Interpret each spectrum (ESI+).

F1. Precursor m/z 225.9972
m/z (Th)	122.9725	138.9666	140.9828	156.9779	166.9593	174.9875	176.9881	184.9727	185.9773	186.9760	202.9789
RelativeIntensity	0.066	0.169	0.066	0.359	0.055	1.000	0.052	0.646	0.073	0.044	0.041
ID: Reads as inorganic or metal-containing ion. RT = 3.7 min

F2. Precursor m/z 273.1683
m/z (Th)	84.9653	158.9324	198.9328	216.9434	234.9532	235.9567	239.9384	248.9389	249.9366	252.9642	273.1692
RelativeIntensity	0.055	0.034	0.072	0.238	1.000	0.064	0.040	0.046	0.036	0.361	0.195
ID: Reads as inorganic or metal-containing ion. RT = 3.6 min

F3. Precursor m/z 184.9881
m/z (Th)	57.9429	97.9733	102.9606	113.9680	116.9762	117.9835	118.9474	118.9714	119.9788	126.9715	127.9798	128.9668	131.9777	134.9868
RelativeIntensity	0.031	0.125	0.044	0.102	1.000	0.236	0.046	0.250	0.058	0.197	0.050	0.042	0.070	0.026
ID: Reads as inorganic or metal-containing ion. RT = 12.3 min

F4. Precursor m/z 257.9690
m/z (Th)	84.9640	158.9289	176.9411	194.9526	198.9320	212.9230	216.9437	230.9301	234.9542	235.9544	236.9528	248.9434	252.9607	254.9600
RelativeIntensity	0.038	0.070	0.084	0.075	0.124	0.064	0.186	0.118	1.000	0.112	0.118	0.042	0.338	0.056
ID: Reads as inorganic or metal-containing ion. RT = 3.9 min

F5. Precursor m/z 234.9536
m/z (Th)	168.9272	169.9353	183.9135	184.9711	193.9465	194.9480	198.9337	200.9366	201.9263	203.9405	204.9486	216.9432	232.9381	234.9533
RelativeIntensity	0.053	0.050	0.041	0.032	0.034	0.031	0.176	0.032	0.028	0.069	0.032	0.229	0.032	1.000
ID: Reads as inorganic or metal-containing ion. RT = 2.7 min

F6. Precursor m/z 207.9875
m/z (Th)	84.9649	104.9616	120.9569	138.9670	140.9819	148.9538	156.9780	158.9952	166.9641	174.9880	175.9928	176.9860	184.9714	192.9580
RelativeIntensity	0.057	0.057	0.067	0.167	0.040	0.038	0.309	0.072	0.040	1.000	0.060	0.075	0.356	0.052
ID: Reads as inorganic or metal-containing ion. RT = 2.9 min

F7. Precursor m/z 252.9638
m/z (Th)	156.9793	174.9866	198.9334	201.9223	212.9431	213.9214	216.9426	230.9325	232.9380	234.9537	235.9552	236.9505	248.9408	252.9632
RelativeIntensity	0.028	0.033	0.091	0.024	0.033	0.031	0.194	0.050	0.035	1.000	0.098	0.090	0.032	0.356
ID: Reads as inorganic or metal-containing ion. RT = 2.7 min

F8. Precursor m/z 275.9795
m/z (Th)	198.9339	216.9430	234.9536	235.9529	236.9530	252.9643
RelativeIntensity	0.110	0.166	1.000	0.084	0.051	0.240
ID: Reads as inorganic or metal-containing ion. RT = 3.9 min

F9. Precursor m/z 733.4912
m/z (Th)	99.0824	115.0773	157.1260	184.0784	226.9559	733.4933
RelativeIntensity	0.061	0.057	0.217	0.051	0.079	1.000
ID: Unassigned. RT = 10.1 min

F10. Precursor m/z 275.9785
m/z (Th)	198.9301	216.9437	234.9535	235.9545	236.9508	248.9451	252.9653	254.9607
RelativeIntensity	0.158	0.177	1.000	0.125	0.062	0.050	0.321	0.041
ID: Reads as inorganic or metal-containing ion. RT = 5.0 min

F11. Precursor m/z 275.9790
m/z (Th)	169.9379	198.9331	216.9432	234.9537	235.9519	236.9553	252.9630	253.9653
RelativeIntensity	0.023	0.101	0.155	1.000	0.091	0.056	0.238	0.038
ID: Reads as inorganic or metal-containing ion. RT = 2.8 min

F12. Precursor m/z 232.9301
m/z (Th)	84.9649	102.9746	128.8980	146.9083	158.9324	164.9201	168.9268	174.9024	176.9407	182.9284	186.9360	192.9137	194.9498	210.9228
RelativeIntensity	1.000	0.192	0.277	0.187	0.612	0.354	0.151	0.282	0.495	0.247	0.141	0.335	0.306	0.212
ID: Reads as inorganic or metal-containing ion. RT = 12.4 min

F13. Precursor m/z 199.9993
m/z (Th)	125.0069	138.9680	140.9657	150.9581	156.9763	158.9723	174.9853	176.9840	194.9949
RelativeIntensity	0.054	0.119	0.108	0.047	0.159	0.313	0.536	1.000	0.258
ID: Reads as inorganic or metal-containing ion. RT = 5.1 min

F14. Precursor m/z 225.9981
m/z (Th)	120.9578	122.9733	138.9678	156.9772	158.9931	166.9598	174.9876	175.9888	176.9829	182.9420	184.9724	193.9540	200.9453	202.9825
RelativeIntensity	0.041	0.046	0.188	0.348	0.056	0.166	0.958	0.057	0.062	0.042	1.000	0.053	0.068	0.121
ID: Reads as inorganic or metal-containing ion. RT = 3.2 min

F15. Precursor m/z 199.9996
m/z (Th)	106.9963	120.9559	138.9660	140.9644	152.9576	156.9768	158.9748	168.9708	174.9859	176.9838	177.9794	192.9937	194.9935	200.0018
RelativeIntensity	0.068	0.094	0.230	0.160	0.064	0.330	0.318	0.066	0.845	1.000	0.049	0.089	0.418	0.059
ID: Reads as inorganic or metal-containing ion. RT = 2.9 min

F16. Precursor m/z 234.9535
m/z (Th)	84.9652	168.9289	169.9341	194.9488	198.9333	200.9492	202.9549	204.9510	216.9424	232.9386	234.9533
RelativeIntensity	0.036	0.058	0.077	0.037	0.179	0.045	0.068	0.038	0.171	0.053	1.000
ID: Reads as inorganic or metal-containing ion. RT = 3.3 min

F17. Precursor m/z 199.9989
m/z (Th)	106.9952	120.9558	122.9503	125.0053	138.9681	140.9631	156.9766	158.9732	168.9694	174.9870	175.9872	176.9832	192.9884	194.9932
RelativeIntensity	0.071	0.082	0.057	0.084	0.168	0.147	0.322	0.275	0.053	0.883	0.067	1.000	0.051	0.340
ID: Reads as inorganic or metal-containing ion. RT = 2.9 min

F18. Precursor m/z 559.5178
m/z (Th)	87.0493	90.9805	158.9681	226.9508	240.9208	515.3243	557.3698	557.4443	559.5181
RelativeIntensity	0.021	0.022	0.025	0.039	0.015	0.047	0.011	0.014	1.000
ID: Reads as inorganic or metal-containing ion. RT = 11.4 min

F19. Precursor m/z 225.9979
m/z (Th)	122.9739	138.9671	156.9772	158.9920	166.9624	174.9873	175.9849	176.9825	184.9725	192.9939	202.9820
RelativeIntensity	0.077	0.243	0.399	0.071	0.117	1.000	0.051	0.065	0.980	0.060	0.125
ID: Reads as inorganic or metal-containing ion. RT = 2.7 min

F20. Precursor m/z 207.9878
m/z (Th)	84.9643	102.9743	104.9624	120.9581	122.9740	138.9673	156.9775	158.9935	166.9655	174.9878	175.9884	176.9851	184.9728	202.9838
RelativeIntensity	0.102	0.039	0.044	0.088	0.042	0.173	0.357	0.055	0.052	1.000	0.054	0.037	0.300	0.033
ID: Reads as inorganic or metal-containing ion. RT = 3.4 min

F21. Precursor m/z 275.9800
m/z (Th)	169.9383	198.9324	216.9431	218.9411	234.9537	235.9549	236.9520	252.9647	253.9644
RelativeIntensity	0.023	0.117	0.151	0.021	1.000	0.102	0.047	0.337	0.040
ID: Reads as inorganic or metal-containing ion. RT = 3.4 min

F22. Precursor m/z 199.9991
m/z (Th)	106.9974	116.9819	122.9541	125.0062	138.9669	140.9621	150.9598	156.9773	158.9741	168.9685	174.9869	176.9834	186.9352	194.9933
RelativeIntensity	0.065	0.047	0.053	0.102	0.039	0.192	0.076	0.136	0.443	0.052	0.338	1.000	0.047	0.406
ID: Reads as inorganic or metal-containing ion. RT = 12.5 min

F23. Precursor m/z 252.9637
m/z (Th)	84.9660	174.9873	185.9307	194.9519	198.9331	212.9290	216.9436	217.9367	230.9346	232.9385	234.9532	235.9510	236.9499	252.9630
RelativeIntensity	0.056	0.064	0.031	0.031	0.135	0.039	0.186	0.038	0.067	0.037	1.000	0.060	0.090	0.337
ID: Reads as inorganic or metal-containing ion. RT = 3.3 min

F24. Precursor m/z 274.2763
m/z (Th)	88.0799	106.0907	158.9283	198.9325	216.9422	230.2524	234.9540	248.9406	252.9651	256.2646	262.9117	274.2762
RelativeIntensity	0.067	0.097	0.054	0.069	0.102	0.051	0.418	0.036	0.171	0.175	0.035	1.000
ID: Ion formula C16H36NO2+; adduct and structure open. RT = 5.3 min

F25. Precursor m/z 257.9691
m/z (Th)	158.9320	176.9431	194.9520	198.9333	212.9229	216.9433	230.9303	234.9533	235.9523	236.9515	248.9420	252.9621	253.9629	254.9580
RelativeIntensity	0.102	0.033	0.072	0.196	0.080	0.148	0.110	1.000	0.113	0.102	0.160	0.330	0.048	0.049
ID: Reads as inorganic or metal-containing ion. RT = 2.8 min

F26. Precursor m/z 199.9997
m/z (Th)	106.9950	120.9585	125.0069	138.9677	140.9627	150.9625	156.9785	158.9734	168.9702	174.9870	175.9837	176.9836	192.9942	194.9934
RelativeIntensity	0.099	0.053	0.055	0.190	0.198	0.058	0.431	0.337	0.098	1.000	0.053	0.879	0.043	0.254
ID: Reads as inorganic or metal-containing ion. RT = 3.4 min

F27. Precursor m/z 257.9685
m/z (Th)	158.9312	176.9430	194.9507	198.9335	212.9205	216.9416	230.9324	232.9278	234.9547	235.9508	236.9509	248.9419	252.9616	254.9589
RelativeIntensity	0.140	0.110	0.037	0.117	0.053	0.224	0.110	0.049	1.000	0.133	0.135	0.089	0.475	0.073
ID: Reads as inorganic or metal-containing ion. RT = 3.3 min

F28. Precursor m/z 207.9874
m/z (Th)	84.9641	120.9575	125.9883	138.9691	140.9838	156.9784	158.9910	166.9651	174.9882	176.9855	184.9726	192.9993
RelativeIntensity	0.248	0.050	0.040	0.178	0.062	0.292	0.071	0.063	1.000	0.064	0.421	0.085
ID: Reads as inorganic or metal-containing ion. RT = 4.0 min

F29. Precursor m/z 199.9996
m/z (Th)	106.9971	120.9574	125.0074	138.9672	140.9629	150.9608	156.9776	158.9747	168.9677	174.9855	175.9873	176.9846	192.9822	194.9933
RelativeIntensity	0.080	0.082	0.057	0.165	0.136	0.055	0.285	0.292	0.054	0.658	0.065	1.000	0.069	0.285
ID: Reads as inorganic or metal-containing ion. RT = 4.0 min

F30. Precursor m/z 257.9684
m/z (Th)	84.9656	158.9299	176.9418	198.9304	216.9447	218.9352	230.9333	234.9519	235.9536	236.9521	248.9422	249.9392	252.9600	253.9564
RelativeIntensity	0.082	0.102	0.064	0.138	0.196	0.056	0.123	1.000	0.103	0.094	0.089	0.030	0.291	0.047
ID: Reads as inorganic or metal-containing ion. RT = 3.9 min

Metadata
The study covers: Mus musculus, Trypanosoma cruzi
Instrument: impact
Study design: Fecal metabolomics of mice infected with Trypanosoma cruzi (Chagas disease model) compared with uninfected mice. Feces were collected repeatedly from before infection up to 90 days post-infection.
Method: LC-MS C18 positive ESI, maXis Impact
